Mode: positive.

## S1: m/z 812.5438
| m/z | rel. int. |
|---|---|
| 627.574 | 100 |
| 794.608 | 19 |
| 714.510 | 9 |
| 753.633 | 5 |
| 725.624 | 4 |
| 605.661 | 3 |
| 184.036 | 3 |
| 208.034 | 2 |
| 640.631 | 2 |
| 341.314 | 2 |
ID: Ion formula probably C44H79NO10P+. tR 2955 s.

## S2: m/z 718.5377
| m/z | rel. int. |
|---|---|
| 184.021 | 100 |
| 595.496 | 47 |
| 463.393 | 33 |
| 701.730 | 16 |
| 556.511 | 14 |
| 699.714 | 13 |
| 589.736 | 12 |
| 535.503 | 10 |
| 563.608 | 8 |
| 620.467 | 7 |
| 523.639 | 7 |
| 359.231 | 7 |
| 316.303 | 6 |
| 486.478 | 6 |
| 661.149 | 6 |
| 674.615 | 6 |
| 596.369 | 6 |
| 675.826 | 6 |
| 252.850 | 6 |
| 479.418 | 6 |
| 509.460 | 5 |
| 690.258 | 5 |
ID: Ion formula probably C39H77NO8P+. tR 2862 s.

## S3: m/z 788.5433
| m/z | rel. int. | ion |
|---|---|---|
| 603.595 | 100 |  |
| 690.522 | 21 | C41H73NO5P+ |
| 184.034 | 11 |  |
| 647.628 | 6 |  |
| 770.715 | 4 |  |
ID: Ion formula probably C42H79NO10P+. A better scan would help confirm this. tR 2917 s.

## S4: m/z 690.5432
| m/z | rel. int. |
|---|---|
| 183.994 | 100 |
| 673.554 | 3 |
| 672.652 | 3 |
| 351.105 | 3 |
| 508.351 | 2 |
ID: Ion formula probably C38H77NO7P+. tR 2938 s.

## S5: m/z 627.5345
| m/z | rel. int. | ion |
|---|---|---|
| 341.305 | 100 | C21H41O3+ |
| 627.535 | 75 | precursor |
| 95.086 | 20 | C7H11+ |
| 203.179 | 17 | C15H23+ |
| 119.086 | 16 | C9H11+ |
| 109.101 | 12 | C8H13+ |
| 91.054 | 12 | C7H7+ |
| 133.101 | 11 | C10H13+ |
| 105.070 | 10 | C8H9+ |
| 264.269 | 9 |  |
| 121.101 | 8 | C9H13+ |
| 97.101 | 8 | C7H13+ |
| 395.315 | 8 | C24H43O4+ |
| 93.070 | 8 | C7H9+ |
| 269.226 | 8 | C20H29+ |
| 123.117 | 8 | C9H15+ |
| 131.086 | 8 | C10H11+ |
| 265.271 | 7 |  |
| 267.268 | 7 | C18H35O+ |
| 147.117 | 6 | C11H15+ |
| 117.070 | 5 | C9H9+ |
| 107.085 | 5 | C8H11+ |
ID: Ion formula probably C41H71O4+. tR 2921 s.

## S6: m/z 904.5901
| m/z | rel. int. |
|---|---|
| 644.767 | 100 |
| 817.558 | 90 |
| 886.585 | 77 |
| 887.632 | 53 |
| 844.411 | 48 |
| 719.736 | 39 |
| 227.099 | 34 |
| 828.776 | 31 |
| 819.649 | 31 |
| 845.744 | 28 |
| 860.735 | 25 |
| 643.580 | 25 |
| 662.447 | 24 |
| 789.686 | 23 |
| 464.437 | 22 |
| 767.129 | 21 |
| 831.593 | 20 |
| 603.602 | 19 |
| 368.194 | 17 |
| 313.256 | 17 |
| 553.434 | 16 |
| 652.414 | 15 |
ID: Ion formula probably C47H87NO13P+. tR 2864 s.

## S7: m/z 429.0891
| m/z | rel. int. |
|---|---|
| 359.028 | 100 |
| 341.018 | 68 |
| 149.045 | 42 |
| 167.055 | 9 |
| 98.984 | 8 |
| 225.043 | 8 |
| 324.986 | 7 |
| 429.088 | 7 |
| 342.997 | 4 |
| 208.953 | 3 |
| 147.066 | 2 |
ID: Likely siloxane background ion. tR 2855 s.

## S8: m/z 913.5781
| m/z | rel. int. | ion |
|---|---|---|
| 283.019 | 100 |  |
| 341.305 | 34 | C21H41O3+ |
| 369.277 | 33 |  |
| 284.022 | 30 |  |
| 184.073 | 26 | C9H12O4+• |
| 653.545 | 20 | C36H78O7P+ |
| 313.253 | 17 | C22H33O+ |
| 285.022 | 16 |  |
| 631.559 | 14 |  |
| 295.242 | 11 | C22H31+ |
| 271.241 | 10 | C20H31+ |
| 630.557 | 7 |  |
| 880.640 | 4 |  |
| 242.953 | 4 |  |
| 837.926 | 4 |  |
| 108.969 | 4 |  |
| 90.053 | 4 |  |
| 568.734 | 4 |  |
| 423.182 | 4 |  |
| 583.610 | 4 |  |
| 409.178 | 4 |  |
| 396.412 | 3 |  |
ID: Ion formula probably C49H86O13P+. tR 2934 s.

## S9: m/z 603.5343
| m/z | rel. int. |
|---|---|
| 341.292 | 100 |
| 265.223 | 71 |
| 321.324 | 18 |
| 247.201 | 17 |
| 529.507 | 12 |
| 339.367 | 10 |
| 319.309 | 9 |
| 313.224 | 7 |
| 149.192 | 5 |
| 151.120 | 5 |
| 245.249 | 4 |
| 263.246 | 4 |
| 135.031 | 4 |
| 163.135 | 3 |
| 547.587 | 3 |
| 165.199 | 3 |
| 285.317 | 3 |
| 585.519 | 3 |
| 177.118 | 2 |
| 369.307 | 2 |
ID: Ion formula C39H71O4+; adduct and structure open. A better scan would help confirm this. tR 2902 s.

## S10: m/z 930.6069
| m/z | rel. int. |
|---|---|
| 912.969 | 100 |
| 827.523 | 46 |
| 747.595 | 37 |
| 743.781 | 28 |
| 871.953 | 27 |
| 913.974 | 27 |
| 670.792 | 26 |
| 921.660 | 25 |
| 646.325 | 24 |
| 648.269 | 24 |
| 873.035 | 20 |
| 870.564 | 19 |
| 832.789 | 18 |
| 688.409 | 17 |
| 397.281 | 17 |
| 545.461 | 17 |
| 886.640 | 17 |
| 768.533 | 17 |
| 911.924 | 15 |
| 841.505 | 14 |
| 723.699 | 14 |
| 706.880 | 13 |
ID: Ion formula probably C49H89NO13P+. Another ion of the same compound would help confirm this. tR 2927 s.

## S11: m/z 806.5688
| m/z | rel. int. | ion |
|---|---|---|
| 184.029 | 100 | C8H9O3P+• |
| 719.608 | 56 |  |
| 747.649 | 18 |  |
| 788.738 | 15 |  |
| 764.152 | 11 |  |
| 566.423 | 10 |  |
| 544.318 | 10 |  |
| 770.707 | 8 |  |
| 450.389 | 7 |  |
| 708.769 | 7 |  |
| 745.456 | 6 |  |
| 409.355 | 5 |  |
| 746.776 | 5 |  |
| 683.761 | 4 |  |
| 666.330 | 4 |  |
| 319.982 | 3 |  |
| 712.441 | 3 |  |
| 481.042 | 3 |  |
ID: Ion formula probably C46H81NO8P+. tR 2881 s.

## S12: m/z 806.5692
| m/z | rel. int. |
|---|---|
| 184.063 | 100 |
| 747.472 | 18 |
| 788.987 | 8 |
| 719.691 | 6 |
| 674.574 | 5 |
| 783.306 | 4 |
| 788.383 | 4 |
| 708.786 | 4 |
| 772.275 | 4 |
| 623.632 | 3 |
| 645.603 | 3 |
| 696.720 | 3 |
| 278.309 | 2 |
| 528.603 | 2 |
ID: Ion formula probably C46H81NO8P+. A better scan would help confirm this. tR 2945 s.

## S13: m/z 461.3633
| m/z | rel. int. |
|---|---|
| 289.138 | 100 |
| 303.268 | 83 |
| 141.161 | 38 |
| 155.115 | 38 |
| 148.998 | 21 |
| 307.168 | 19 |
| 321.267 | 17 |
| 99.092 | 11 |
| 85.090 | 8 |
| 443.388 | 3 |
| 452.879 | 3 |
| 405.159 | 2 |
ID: Ion formula probably C29H49O4+. A better scan would help confirm this. Much of the strong signal is not assigned to this ion. tR 2889 s.

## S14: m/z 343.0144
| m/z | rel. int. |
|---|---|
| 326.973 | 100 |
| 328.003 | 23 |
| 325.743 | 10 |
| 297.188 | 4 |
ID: Likely inorganic or metal-containing ion. tR 2861 s.

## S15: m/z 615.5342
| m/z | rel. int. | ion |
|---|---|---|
| 341.284 | 100 | C24H37O+ |
| 327.288 | 23 |  |
| 615.540 | 15 | precursor |
| 331.346 | 8 |  |
| 257.200 | 5 |  |
| 271.280 | 4 |  |
| 339.350 | 2 |  |
| 573.489 | 2 |  |
ID: Ion formula probably C40H71O4+. tR 2865 s.

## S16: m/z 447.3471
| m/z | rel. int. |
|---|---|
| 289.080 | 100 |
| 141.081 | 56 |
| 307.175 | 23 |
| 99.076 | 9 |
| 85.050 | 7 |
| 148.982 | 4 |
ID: Ion formula probably C28H47O4+. A better scan would help confirm this. Much of the strong signal is not assigned to this ion. tR 2955 s.

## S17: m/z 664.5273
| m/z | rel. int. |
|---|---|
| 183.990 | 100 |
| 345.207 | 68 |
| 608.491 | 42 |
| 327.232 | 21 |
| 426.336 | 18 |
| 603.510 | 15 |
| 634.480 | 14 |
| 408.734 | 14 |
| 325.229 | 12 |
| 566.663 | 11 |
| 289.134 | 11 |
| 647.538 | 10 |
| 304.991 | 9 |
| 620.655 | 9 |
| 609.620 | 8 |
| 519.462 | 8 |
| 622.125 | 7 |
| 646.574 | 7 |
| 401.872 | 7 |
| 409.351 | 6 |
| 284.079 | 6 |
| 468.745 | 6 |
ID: Ion formula probably C36H75NO7P+. A better scan would help confirm this. tR 2879 s.

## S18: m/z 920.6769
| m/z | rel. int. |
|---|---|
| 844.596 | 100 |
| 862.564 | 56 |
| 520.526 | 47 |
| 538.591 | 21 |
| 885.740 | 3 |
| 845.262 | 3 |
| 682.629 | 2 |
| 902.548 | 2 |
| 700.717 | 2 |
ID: Ion formula probably C48H94N3O13+. A better scan would help confirm this. tR 2878 s.

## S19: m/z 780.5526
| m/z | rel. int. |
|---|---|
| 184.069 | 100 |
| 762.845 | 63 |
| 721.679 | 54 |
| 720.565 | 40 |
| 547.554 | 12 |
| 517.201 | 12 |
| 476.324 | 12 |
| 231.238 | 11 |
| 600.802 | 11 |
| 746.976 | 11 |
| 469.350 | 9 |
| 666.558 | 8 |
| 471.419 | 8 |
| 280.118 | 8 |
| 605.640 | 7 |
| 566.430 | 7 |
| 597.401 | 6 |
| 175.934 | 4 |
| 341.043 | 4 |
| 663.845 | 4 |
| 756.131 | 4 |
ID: Ion formula probably C44H79NO8P+. Much of the strong signal is not assigned to this ion. tR 2880 s.

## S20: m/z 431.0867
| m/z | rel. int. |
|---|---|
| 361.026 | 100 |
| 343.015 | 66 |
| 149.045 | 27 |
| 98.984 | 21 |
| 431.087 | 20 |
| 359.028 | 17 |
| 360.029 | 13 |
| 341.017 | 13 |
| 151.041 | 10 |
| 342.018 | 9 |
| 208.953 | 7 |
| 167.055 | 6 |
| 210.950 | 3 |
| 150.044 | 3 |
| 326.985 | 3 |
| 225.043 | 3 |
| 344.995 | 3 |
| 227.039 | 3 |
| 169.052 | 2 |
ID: Likely metal adduct ion. tR 2860 s.

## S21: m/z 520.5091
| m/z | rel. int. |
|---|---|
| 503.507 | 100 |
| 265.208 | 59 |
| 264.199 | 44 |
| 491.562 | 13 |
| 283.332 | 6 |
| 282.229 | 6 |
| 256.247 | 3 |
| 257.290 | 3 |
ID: Ion formula C34H66NO2+; adduct and structure open. A better scan would help confirm this. Much of the strong signal is not assigned to this ion. tR 2883 s.

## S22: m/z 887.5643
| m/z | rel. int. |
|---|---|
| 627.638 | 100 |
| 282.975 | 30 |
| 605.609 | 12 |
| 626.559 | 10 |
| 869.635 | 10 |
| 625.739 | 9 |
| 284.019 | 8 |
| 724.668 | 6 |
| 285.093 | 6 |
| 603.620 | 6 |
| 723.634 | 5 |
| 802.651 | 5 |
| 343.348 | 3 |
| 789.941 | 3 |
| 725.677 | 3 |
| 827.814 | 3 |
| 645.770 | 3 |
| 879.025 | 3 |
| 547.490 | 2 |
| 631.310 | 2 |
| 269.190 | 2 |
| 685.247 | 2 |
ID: Ion formula probably C45H85NaO13P+. A better scan would help confirm this. tR 2853 s.

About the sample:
Source: Homo sapiens
Acquired on: LTQ Orbitrap Velos
Study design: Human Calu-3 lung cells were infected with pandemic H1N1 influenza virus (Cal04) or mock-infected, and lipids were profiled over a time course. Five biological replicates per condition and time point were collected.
Sample metadata: strain: Calu-3; treatment: pandemic H1N1 influenza virus (Cal04); method: lipidomics LC-MS/MS, positive mode, C18 column, LTQ Orbitrap Velos; material: cultured lung cells, lipid extract; time: 0 h; extract: MPLEx chloroform/methanol, organic phase (lipids)
Title: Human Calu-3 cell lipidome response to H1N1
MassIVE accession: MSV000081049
